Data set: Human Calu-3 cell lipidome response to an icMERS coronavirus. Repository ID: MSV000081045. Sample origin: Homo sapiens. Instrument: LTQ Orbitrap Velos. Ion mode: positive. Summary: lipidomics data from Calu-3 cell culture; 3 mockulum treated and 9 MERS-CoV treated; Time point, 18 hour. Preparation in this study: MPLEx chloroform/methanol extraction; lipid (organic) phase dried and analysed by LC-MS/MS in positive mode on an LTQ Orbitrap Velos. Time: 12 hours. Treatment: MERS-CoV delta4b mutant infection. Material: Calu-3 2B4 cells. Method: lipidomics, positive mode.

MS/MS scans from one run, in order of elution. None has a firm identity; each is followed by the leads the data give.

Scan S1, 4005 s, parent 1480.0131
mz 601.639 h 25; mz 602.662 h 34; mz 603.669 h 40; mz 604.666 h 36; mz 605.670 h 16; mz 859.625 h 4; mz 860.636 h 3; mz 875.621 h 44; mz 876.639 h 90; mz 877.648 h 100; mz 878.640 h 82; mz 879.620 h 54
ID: Best ion formula, uncertain: C81H148NaO17P2+. What was isolated is the M+2 isotope of that ion.

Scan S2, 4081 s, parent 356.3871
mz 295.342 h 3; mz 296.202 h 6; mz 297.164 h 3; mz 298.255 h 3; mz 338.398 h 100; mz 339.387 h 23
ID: Best ion formula, uncertain: C23H50NO+. This scan alone may not settle the call. Some main peaks are unassigned, so the spectrum may be mixed.

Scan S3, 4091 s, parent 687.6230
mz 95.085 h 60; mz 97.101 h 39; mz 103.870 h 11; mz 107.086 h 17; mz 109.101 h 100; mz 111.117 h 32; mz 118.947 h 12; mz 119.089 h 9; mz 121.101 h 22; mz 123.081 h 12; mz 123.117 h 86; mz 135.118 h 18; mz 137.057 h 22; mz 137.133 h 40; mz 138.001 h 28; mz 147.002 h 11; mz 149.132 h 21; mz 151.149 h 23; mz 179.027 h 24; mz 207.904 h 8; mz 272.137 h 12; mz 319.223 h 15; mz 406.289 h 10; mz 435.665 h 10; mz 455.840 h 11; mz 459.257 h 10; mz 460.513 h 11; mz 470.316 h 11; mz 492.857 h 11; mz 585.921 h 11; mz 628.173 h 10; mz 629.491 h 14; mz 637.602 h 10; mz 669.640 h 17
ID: Best ion formula, uncertain: C43H84NaO4+. Another ion of the same compound would help confirm this.
Peak formulas, by exact mass: 151.149 = C11H19+; 149.132 = C11H17+; 137.133 = C10H17+; 137.057 = C6H10NaO2+; 135.118 = C10H15+; 123.117 = C9H15+; 123.081 = C8H11O+; 121.101 = C9H13+; 111.117 = C8H15+; 109.101 = C8H13+; 107.086 = C8H11+; 97.101 = C7H13+; 95.085 = C7H11+

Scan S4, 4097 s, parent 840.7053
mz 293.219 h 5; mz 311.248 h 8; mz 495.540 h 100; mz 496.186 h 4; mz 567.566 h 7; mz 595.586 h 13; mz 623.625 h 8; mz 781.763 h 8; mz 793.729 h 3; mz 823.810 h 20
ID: Best ion formula, uncertain: C53H94NO6+.

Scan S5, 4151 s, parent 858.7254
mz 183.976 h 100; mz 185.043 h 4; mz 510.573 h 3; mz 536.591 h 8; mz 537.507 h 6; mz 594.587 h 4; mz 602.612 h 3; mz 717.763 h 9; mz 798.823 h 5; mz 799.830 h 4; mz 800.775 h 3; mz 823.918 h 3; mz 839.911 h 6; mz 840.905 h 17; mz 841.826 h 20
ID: Best ion formula, uncertain: C50H101NO7P+. Another ion of the same compound would help confirm this.

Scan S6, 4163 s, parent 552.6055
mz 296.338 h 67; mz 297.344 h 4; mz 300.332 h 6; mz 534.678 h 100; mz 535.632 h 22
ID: Best ion formula, uncertain: C37H78NO+. This scan alone may not settle the call.

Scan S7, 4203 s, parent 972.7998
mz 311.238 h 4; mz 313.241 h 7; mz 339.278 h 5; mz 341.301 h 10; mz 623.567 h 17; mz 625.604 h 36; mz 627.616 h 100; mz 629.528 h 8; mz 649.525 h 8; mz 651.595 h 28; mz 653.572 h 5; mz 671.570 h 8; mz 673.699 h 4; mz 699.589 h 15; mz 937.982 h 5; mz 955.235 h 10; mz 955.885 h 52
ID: Best ion formula, uncertain: C63H106NO6+. Likely class: Glycerolipids.
Peak formulas, by exact mass: 699.589 = C45H79O5+; 653.572 = C40H77O6+; 651.595 = C41H79O5+; 629.528 = C44H69O2+; 311.238 = C22H31O+

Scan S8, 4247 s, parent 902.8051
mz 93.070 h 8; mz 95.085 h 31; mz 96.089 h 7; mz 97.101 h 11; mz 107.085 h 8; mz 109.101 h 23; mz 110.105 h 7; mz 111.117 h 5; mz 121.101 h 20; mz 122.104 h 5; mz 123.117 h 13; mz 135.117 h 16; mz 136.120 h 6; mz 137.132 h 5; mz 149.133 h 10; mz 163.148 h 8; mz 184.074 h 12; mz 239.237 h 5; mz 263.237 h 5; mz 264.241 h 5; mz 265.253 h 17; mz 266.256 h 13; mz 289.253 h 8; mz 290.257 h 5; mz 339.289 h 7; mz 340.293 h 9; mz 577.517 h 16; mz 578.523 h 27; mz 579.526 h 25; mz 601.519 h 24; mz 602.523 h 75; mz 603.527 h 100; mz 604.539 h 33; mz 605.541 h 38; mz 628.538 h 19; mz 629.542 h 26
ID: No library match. Formula: undetermined. By mass alone: 163.148 C12H19+, 149.133 C11H17+, 137.132 C10H17+, 135.117 C10H15+, 123.117 C9H15+, 121.101 C9H13+, 111.117 C8H15+, 109.101 C8H13+, 107.085 C8H11+, 97.101 C7H13+, 95.085 C7H11+, 93.070 C7H9+.

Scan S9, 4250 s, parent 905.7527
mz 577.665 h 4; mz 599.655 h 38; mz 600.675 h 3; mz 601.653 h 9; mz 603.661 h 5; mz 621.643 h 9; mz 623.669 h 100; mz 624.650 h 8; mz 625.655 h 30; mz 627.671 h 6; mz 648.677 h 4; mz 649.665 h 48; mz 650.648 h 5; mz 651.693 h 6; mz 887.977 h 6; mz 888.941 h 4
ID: Best ion formula, uncertain: C57H102NaO6+.
Peak formulas, by exact mass: 623.669 = C42H87O2+; 577.665 = C41H85+

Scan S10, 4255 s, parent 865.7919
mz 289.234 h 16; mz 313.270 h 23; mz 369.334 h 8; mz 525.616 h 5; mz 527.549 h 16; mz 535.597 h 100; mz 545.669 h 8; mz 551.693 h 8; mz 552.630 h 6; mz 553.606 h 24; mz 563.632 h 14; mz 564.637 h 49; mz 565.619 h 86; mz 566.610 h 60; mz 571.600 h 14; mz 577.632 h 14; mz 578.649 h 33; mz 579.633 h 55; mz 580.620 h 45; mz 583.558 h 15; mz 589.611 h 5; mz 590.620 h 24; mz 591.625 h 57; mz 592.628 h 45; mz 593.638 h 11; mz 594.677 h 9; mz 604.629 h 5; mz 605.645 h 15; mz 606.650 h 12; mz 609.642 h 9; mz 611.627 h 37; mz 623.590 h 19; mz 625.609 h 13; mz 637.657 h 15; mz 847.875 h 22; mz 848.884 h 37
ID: Best ion formula, uncertain: C53H105N2O6+. Another ion of the same compound would help confirm this.

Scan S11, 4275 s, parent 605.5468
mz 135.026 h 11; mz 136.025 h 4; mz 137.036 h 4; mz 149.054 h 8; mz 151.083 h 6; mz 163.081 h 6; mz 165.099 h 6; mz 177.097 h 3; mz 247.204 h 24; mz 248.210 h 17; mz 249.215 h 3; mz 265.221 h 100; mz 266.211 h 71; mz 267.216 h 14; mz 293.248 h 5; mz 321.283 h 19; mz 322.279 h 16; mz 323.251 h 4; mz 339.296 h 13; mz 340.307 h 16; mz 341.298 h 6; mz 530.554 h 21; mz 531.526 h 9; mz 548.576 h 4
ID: Best ion formula, uncertain: C39H73O4+. This scan alone may not settle the call. Some main peaks are unassigned, so the spectrum may be mixed.

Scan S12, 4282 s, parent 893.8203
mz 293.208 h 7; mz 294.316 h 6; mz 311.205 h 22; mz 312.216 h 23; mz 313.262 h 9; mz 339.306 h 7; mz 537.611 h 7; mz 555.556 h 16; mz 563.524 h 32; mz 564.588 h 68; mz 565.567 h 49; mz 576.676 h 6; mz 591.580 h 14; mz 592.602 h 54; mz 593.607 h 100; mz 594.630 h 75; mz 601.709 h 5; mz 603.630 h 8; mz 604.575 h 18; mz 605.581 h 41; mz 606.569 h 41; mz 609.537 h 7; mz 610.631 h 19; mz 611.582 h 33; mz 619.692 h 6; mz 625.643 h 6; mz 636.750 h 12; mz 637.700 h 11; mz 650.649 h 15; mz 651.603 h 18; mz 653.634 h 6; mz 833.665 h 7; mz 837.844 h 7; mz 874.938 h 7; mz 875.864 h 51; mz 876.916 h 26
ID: Best ion formula, uncertain: C55H109N2O6+. Another ion of the same compound would help confirm this.

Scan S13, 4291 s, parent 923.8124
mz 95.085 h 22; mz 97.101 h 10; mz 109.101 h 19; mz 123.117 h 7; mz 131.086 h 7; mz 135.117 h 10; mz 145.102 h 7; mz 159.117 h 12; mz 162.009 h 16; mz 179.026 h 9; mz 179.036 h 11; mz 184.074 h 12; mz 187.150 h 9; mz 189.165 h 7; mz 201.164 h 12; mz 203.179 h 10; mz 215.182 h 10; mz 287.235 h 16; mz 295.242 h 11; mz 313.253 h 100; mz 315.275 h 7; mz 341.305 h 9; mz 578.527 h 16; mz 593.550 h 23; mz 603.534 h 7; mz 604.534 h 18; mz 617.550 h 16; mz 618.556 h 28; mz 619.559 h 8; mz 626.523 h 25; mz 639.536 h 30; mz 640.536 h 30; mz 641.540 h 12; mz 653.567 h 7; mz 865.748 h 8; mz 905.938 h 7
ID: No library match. Formula: undetermined. By mass alone: 159.117 C12H15+, 145.102 C11H13+, 135.117 C10H15+, 131.086 C10H11+, 123.117 C9H15+, 109.101 C8H13+, 97.101 C7H13+, 95.085 C7H11+.

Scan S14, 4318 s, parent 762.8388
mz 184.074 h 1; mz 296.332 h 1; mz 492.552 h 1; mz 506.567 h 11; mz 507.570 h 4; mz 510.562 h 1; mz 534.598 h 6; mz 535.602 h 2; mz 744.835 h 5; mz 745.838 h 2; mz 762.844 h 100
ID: [M]+ of C52H108NO; a weak lead is hexadecyl-hydroxy-dioctadecylazanium, CCCCCCCCCCCCCCCCCC[N+](O)(CCCCCCCCCCCCCCCC)CCCCCCCCCCCCCCCCCC or something close to it.
Peak formulas, by exact mass: 762.844 = precursor; 744.835 = C52H106N+ (loss of H2O); 534.598 = C37H76N+; 510.562 = C34H72NO+; 506.567 = C35H72N+; 492.552 = C34H70N+; 296.332 = C20H42N+
Candidates for C52H108NO [M]+, with the chance of each: hexadecyl-hydroxy-dioctadecylazanium, CCCCCCCCCCCCCCCCCC[N+](O)(CCCCCCCCCCCCCCCC)CCCCCCCCCCCCCCCCCC (0.69); none of these (0.31)

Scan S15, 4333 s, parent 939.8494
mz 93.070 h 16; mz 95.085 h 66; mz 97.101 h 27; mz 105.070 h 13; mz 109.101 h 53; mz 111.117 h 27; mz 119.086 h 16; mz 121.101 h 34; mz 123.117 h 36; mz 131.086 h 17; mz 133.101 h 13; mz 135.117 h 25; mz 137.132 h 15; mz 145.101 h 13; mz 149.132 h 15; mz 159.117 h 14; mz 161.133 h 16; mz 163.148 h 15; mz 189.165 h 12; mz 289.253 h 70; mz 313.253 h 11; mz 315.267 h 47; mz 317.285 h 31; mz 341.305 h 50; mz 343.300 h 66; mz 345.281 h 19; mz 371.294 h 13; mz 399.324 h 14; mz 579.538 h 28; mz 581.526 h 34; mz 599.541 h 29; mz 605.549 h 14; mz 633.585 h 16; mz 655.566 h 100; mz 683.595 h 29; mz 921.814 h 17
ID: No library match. Formula: undetermined. By mass alone: 163.148 C12H19+, 161.133 C12H17+, 159.117 C12H15+, 149.132 C11H17+, 145.101 C11H13+, 137.132 C10H17+, 135.117 C10H15+, 133.101 C10H13+, 131.086 C10H11+, 123.117 C9H15+, 121.101 C9H13+, 119.086 C9H11+, 111.117 C8H15+, 109.101 C8H13+, 105.070 C8H9+, 97.101 C7H13+, 95.085 C7H11+, 93.070 C7H9+.

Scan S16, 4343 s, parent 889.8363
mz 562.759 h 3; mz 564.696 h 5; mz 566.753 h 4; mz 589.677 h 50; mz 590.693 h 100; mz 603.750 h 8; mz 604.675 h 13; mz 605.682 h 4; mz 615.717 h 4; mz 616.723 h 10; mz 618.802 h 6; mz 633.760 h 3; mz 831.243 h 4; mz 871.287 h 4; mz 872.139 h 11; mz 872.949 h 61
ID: Best ion formula, uncertain: C57H110NO5+. What was isolated is the M+1 isotope of that ion.
